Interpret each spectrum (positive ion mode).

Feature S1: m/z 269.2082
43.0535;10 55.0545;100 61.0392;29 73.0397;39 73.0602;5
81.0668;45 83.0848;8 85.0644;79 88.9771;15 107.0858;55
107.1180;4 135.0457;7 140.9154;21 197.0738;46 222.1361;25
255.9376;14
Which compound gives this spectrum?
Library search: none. Formula: undetermined. By mass alone: 55.0545 C4H7+, 43.0535 C3H7+.

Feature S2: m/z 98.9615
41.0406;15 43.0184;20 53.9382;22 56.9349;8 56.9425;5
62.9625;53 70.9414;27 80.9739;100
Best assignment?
Likely inorganic or metal-containing ion. Confidence 0.80.

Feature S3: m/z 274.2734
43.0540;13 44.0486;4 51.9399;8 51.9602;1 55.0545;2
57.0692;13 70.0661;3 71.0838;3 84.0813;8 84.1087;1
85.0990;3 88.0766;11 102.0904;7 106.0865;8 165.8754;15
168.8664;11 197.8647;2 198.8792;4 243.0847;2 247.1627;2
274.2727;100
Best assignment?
Composition C16H36NO2+; not identified further.

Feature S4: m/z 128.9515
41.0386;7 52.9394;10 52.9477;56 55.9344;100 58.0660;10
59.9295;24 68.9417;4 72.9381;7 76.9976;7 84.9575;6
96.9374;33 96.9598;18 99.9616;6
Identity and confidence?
Likely inorganic or metal-containing ion. Confidence 0.80.

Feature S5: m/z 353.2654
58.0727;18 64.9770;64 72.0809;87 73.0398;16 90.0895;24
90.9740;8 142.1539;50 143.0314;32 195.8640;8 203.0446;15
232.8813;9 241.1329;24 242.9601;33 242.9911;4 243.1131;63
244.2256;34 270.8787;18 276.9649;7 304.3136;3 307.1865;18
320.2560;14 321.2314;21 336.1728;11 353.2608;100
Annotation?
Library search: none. Formula: undetermined. By mass alone: 73.0398 C2H5N2O+, 72.0809 C4H10N+.

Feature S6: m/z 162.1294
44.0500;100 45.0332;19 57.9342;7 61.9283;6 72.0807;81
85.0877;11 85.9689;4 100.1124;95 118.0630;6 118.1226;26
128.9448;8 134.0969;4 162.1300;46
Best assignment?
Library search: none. Formula: undetermined. By mass alone: 100.1124 C6H14N+, 72.0807 C4H10N+, 44.0500 C2H6N+.

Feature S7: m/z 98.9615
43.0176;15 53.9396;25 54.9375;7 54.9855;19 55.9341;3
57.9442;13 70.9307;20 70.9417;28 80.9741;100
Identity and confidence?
Likely inorganic or metal-containing ion. Confidence 0.80.

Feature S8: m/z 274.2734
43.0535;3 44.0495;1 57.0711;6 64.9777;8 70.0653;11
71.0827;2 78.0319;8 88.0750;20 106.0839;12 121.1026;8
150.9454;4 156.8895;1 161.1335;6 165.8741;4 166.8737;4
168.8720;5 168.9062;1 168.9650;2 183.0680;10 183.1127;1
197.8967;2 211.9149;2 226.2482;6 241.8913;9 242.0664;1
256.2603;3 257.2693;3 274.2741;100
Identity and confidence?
Composition C16H36NO2+; not identified further.

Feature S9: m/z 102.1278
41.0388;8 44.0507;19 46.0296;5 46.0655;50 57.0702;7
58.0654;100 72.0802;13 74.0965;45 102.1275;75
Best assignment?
[M+H]+ of C6H15N, probably Triethylamine, CCN(CC)CC. Confidence 0.80.
Chance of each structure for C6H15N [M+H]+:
Triethylamine, CCN(CC)CC (80%)
other (20%)
Peaks:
41.0388: C3H5+ (C3H11N lost)
46.0655: C2H8N+ (C4H8 lost)
57.0702: C4H9+ (C2H7N lost)
58.0654: C3H8N+ (C3H8 lost)
72.0802: C4H10N+ (C2H6 lost)
74.0965: C4H12N+ (C2H4 lost)
102.1275: precursor

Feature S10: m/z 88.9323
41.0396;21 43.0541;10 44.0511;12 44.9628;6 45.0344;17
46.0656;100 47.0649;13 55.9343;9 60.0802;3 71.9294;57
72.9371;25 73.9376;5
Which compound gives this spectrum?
Probably not a sample metabolite as such: iron adduct ion, FeHO2+. Confidence 0.97.

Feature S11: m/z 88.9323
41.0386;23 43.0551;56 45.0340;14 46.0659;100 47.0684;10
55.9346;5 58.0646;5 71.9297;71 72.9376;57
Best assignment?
Probably not a sample metabolite as such: iron adduct ion, FeHO2+. Confidence 0.97.

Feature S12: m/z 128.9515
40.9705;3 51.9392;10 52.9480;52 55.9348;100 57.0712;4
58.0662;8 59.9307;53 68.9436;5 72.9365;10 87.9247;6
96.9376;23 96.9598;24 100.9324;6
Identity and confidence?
Likely inorganic or metal-containing ion. Confidence 0.80.

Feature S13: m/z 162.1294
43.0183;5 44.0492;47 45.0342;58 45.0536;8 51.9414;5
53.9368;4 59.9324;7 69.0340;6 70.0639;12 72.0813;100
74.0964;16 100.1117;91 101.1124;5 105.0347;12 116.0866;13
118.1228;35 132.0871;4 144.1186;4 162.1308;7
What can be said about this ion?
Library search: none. Formula: undetermined. Mass differences fit C2H6O to 116.0866. By mass alone: 100.1117 C6H14N+, 74.0964 C4H12N+, 44.0492 C2H6N+.

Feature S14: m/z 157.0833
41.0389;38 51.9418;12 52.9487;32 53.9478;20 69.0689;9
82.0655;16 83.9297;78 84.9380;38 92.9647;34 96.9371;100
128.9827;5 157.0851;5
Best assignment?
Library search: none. Formula: undetermined. By mass alone: 82.0655 C5H8N+, 69.0689 C5H9+.

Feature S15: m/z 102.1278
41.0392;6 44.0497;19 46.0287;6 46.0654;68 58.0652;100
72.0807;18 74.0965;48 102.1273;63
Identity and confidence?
[M+H]+ of C6H15N, probably Triethylamine, CCN(CC)CC. Confidence 0.80.
Chance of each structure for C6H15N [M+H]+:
Triethylamine, CCN(CC)CC (80%)
other (20%)
Peaks:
41.0392: C3H5+ (C3H11N lost)
44.0497: C2H6N+ (C4H10 lost)
46.0654: C2H8N+ (C4H8 lost)
58.0652: C3H8N+ (C3H8 lost)
72.0807: C4H10N+ (C2H6 lost)
74.0965: C4H12N+ (C2H4 lost)
102.1273: precursor

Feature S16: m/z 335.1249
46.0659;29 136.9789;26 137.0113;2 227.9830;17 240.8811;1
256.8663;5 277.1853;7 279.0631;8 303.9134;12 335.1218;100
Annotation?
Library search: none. Formula: undetermined. Mass differences fit C4H8 to 279.0631. By mass alone: 46.0659 C2H8N+.

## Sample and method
Sample origin: Homo sapiens
Instrument: 6545 Q-TOF LC/MS
Study: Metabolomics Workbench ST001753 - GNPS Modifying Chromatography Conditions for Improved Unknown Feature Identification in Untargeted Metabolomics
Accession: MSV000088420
